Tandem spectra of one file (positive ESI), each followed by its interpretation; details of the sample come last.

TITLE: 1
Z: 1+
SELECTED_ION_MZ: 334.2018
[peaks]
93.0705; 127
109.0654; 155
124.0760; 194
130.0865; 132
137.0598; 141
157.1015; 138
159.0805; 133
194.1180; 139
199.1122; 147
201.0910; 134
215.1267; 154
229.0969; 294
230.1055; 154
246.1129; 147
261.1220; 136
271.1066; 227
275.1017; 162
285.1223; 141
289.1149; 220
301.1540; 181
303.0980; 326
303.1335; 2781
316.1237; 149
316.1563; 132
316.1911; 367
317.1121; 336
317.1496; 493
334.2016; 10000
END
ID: Ion formula C19H28NO4+; adduct and structure open. This scan alone may not settle the call. Eluted at 248 s.

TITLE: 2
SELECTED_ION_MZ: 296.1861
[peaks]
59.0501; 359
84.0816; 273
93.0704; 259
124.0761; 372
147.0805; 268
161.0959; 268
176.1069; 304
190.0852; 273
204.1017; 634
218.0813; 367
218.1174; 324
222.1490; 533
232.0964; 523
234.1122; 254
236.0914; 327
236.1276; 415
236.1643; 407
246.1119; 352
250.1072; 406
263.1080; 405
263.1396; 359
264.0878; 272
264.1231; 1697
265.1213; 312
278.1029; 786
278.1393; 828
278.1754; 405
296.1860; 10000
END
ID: Ion formula probably C16H26NO4+. Eluted at 248 s.

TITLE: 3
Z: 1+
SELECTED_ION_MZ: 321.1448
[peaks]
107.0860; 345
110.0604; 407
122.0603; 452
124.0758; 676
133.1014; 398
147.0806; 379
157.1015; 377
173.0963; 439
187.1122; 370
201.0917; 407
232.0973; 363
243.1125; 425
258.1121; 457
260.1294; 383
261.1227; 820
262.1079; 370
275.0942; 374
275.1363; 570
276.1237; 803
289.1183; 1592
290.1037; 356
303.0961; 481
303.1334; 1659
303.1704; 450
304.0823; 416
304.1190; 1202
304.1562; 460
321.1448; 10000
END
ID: Ion formula probably C16H21N2O5+. (p = 0.85). Eluted at 249 s.
Annotated peaks: 107.0860: C8H11+; 110.0604: C6H8NO+; 122.0603: C7H8NO+; 124.0758: C7H10NO+; 147.0806: C10H11O+; 157.1015: C12H13+; 173.0963: C12H13O+; 187.1122: C13H15O+; 201.0917: C13H13O2+; 232.0973: C13H14NO3+ loss of C3H7NO2; 260.1294: C15H18NO3+ loss of CH3NO2; 262.1079: C14H16NO4+ loss of C2H5NO; 276.1237: C15H18NO4+ loss of CH3NO; 289.1183: C15H17N2O4+ loss of CH4O; 290.1037: C15H16NO5+ loss of CH5N; 304.1190: C16H18NO5+ loss of NH3; 321.1448: C16H21N2O5+ precursor

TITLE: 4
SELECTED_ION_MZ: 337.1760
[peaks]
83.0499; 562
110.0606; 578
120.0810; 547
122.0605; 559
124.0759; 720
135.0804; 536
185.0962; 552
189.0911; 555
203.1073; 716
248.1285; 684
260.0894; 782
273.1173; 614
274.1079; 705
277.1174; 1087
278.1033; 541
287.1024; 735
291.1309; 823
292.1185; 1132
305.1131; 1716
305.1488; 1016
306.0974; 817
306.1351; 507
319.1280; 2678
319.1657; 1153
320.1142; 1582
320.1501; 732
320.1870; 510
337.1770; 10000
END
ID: Ion formula probably C17H25N2O5+. This scan alone may not settle the call. (p = 0.71). Eluted at 249 s.
Annotated peaks: 83.0499: C5H7O+; 110.0606: C6H8NO+; 120.0810: C8H10N+; 122.0605: C7H8NO+; 124.0759: C7H10NO+; 135.0804: C9H11O+; 185.0962: C13H13O+; 189.0911: C12H13O2+; 203.1073: C13H15O2+; 248.1285: C14H18NO3+ loss of C3H7NO2; 274.1079: C15H16NO4+ loss of C2H9NO; 278.1033: C14H16NO5+ loss of C3H9N; 292.1185: C15H18NO5+ loss of C2H7N; 306.1351: C16H20NO5+ loss of CH5N; 319.1657: C17H23N2O4+ loss of H2O; 320.1501: C17H22NO5+ loss of NH3; 337.1770: C17H25N2O5+ precursor

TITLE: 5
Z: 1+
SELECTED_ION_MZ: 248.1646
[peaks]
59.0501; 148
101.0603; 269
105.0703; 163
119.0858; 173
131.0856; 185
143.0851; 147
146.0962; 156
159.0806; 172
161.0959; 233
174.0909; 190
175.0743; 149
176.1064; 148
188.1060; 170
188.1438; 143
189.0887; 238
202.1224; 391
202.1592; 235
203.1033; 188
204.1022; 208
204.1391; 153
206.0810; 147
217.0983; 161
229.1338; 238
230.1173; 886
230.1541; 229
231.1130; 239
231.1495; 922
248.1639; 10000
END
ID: Ion formula C15H22NO2+; adduct and structure open. Eluted at 249 s.

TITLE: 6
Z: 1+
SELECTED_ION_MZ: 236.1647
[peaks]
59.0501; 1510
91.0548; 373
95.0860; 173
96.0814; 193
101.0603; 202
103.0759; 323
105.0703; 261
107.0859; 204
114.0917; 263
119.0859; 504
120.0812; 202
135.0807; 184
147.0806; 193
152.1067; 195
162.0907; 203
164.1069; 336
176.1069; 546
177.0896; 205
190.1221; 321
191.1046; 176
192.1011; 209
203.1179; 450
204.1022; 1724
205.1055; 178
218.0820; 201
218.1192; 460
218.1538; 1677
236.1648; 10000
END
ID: Ion formula C14H22NO2+; adduct and structure open. (p = 0.99). Eluted at 249 s.
Annotated peaks: 59.0501: C3H7O+; 91.0548: C7H7+; 95.0860: C7H11+; 96.0814: C6H10N+; 101.0603: C5H9O2+; 103.0759: C5H11O2+; 105.0703: C8H9+; 107.0859: C8H11+; 114.0917: C6H12NO+; 119.0859: C9H11+; 120.0812: C8H10N+; 135.0807: C9H11O+; 147.0806: C10H11O+ loss of C4H11NO; 152.1067: C9H14NO+ loss of C5H8O; 164.1069: C10H14NO+ loss of C4H8O; 176.1069: C11H14NO+ loss of C3H8O; 218.1538: C14H20NO+ loss of H2O; 236.1648: C14H22NO2+ precursor

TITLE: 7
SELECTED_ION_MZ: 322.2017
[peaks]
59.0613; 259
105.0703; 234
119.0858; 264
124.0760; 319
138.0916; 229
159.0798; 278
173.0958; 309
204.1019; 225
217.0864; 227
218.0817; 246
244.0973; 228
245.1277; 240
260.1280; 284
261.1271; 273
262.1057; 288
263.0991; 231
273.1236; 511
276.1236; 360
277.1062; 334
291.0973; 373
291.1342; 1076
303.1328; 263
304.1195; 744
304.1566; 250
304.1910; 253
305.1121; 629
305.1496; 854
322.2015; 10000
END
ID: Ion formula probably C18H28NO4+. This scan alone may not settle the call. Eluted at 250 s.

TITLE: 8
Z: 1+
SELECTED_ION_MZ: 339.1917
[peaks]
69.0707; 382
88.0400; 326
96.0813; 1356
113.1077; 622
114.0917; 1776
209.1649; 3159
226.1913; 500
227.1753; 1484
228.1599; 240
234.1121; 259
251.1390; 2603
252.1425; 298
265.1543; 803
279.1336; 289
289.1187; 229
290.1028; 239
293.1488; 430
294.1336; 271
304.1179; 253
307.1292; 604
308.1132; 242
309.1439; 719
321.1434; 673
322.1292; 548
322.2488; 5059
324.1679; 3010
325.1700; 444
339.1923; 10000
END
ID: Small ions: 114.0917 C6H12NO+, 113.1077 C6H13N2+, 96.0813 C6H10N+, 88.0400 C3H6NO2+, 69.0707 C5H9+. Eluted at 250 s.

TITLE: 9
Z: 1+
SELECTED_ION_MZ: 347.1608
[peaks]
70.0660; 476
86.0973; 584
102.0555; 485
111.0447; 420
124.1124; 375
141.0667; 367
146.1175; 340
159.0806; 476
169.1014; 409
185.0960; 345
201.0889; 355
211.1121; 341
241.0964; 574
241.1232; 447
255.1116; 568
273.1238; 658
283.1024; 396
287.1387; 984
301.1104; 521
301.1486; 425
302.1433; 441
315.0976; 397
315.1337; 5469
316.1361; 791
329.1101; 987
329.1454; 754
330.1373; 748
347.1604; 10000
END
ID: Ion formula probably C18H23N2O5+. (p = 0.64). Eluted at 251 s.
Annotated peaks: 70.0660: C4H8N+; 86.0973: C5H12N+; 102.0555: C4H8NO2+; 111.0447: C6H7O2+; 124.1124: C8H14N+; 141.0667: C6H9N2O2+; 146.1175: C7H16NO2+; 159.0806: C11H11O+; 169.1014: C13H13+; 185.0960: C13H13O+; 211.1121: C15H15O+; 241.1232: C16H17O2+; 255.1116: C12H17NO5+•; 273.1238: C15H17N2O3+ loss of C3H6O2; 315.1337: C17H19N2O4+ loss of CH4O; 347.1604: C18H23N2O5+ precursor

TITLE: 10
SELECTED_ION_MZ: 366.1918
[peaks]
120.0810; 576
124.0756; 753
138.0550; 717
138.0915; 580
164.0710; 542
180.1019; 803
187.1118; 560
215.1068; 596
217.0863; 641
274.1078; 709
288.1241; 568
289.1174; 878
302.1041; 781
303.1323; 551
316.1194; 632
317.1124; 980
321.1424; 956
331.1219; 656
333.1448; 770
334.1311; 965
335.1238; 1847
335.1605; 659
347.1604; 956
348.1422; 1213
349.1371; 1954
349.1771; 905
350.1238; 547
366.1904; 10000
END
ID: Ion formula probably C19H28NO6+. This scan alone may not settle the call. Eluted at 251 s.

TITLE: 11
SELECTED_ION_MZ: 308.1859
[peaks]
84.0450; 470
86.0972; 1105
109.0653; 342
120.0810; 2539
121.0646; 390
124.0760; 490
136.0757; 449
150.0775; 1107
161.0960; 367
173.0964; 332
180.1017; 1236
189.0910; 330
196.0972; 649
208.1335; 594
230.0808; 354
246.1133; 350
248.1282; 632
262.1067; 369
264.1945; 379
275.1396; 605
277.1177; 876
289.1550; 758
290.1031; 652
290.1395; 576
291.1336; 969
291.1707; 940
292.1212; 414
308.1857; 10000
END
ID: C17H26NO4+; most likely C17H25NO4 as [M+H]+. No structure assigned. (p = 0.82). Eluted at 252 s.
Annotated peaks: 84.0450: C4H6NO+; 86.0972: C5H12N+; 109.0653: C7H9O+; 120.0810: C8H10N+; 121.0646: C8H9O+; 124.0760: C7H10NO+; 136.0757: C8H10NO+; 150.0775: C5H12NO4+; 161.0960: C11H13O+; 173.0964: C12H13O+; 180.1017: C10H14NO2+; 189.0910: C12H13O2+; 196.0972: C10H14NO3+; 208.1335: C12H18NO2+; 246.1133: C14H16NO3+ loss of C3H10O; 248.1282: C14H18NO3+ loss of C3H8O; 308.1857: C17H26NO4+ precursor

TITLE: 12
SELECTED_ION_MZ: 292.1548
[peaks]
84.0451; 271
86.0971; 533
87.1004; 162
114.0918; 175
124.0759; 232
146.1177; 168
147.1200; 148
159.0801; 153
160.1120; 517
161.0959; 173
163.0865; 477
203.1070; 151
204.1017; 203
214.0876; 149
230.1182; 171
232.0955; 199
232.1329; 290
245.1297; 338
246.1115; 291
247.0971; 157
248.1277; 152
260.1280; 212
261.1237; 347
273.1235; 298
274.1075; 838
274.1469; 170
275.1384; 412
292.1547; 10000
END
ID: Ion formula probably C16H22NO4+. This scan alone may not settle the call. Eluted at 253 s.

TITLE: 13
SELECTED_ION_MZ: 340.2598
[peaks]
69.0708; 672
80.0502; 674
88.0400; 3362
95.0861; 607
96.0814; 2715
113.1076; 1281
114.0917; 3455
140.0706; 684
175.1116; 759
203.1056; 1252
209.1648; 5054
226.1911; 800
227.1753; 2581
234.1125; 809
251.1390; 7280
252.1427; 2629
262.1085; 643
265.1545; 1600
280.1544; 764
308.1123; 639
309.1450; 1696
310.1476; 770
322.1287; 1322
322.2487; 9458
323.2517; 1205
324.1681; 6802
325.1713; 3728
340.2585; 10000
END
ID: Small ions: 114.0917 C6H12NO+, 113.1076 C6H13N2+, 96.0814 C6H10N+, 95.0861 C7H11+, 88.0400 C3H6NO2+, 80.0502 C5H6N+, 69.0708 C5H9+. Eluted at 253 s.

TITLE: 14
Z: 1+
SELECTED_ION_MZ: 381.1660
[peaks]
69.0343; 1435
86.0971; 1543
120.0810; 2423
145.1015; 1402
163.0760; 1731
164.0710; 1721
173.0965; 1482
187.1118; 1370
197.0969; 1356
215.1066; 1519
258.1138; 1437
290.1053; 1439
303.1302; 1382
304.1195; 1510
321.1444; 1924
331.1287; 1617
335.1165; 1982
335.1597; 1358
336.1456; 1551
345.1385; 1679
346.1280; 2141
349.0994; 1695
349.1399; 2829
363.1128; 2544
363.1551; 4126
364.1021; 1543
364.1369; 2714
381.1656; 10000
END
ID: Ion formula probably C18H25N2O7+. (p = 0.79). Eluted at 253 s.
Annotated peaks: 69.0343: C4H5O+; 86.0971: C5H12N+; 120.0810: C8H10N+; 145.1015: C11H13+; 163.0760: C10H11O2+; 164.0710: C9H10NO2+; 173.0965: C12H13O+; 187.1118: C13H15O+; 197.0969: C14H13O+; 215.1066: C14H15O2+; 258.1138: C15H16NO3+; 290.1053: C18H14N2O2+•; 304.1195: C16H18NO5+ loss of C2H7NO2; 321.1444: C16H21N2O5+ loss of C2H4O2; 331.1287: C17H19N2O5+ loss of CH6O2; 336.1456: C17H22NO6+ loss of CH3NO; 349.1399: C17H21N2O6+ loss of CH4O; 363.1551: C18H23N2O6+ loss of H2O; 381.1656: C18H25N2O7+ precursor

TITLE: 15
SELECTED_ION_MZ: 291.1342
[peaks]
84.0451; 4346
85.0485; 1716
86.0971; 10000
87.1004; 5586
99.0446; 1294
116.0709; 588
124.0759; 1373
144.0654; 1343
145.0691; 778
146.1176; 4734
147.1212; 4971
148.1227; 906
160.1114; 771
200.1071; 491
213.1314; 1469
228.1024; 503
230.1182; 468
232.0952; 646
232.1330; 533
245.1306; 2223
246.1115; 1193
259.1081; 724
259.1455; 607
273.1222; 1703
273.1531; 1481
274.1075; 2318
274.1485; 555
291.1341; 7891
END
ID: C15H19N2O4+; most likely C15H18N2O4 as [M+H]+. No structure assigned. Eluted at 253 s.

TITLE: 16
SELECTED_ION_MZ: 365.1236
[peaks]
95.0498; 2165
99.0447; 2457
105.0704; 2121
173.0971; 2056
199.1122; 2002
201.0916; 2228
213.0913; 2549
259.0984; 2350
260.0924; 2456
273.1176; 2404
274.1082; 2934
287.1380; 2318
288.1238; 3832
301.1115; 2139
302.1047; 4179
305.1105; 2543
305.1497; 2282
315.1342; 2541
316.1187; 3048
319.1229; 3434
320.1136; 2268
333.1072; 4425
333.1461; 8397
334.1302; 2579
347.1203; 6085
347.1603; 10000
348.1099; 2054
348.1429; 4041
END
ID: Small ions: 105.0704 C8H9+, 99.0447 C5H7O2+, 95.0498 C6H7O+. Eluted at 254 s.

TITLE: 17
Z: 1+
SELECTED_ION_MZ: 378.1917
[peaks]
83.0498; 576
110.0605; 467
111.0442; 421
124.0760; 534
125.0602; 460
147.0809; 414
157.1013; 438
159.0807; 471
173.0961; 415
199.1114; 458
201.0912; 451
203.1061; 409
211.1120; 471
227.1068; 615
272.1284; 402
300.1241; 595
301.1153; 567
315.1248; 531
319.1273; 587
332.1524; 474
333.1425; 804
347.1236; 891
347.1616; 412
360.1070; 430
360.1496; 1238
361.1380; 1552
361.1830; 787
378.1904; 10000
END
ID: Ion formula C20H28NO6+; adduct and structure open. This scan alone may not settle the call. (p = 0.95). Eluted at 254 s.
Annotated peaks: 83.0498: C5H7O+; 111.0442: C6H7O2+; 125.0602: C7H9O2+; 147.0809: C10H11O+; 157.1013: C12H13+; 159.0807: C11H11O+; 173.0961: C12H13O+; 199.1114: C14H15O+; 201.0912: C13H13O2+; 211.1120: C15H15O+; 227.1068: C15H15O2+; 272.1284: C16H18NO3+; 300.1241: C17H18NO4+ loss of C3H10O2; 315.1248: C18H19O5+ loss of C2H9NO; 378.1904: C20H28NO6+ precursor

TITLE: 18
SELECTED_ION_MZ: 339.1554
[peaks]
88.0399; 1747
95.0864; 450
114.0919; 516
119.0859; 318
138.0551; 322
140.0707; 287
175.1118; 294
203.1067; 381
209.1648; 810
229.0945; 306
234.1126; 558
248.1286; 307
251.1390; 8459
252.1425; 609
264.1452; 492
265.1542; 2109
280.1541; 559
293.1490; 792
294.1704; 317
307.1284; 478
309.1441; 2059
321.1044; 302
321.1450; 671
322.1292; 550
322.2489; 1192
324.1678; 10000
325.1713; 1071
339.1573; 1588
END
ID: Ion formula probably C16H23N2O6+. This scan alone may not settle the call. Eluted at 255 s.

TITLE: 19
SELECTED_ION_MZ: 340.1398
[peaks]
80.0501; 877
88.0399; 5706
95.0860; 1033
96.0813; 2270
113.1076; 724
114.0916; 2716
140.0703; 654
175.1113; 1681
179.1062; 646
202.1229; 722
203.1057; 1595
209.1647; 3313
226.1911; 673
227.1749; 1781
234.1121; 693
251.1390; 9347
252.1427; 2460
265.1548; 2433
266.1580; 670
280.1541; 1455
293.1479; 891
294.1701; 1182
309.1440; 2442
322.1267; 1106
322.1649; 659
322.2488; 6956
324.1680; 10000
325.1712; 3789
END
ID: Ion formula probably C16H22NO7+. This scan alone may not settle the call. Eluted at 255 s.

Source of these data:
Listed for the study as a whole: Synechococcus, environmental samples
Instrument: Q Exactive
Method: Pos mode, MS2
Dataset: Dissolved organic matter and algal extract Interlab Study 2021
